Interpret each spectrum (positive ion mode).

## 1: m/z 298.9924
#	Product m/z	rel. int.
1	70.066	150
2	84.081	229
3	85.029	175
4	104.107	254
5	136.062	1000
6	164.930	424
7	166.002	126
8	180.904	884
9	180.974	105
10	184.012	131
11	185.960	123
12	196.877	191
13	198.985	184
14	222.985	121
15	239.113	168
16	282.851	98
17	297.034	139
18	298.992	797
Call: By mass alone: 85.029 C4H5O2+, 84.081 C5H10N+, 70.066 C4H8N+. Commonly read as 84.081 (lysine or pipecolate immonium), though other structures fit. Elutes at 19 s.

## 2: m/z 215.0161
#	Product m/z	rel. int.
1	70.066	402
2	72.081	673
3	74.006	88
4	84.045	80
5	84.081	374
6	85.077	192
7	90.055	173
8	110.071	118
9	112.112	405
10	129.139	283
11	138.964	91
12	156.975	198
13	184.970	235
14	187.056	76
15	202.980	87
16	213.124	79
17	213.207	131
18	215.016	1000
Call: Unassigned. Elutes at 19 s.

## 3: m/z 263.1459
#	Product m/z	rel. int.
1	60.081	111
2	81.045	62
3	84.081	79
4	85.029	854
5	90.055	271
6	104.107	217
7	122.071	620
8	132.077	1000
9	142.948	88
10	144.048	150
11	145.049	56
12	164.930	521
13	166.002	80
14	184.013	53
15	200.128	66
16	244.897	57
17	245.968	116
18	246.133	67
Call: [2M+H]+ of C4H9N3O2; best candidate, uncertain: Creatine, CN(CC(=O)O)C(=N)N. This ion alone may not settle the call. Confidence 0.59. Elutes at 19 s.

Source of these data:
Species: Mus musculus
Acquired on: Q Exactive
Preparation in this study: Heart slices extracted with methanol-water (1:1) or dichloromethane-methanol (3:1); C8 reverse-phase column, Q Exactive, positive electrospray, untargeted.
Sample metadata: material: heart slices; extract: methanol-water (1:1); method: C8 column, positive mode, Q Exactive; latitude and longitude as deposited: 35.19 N, 97.44 W
Data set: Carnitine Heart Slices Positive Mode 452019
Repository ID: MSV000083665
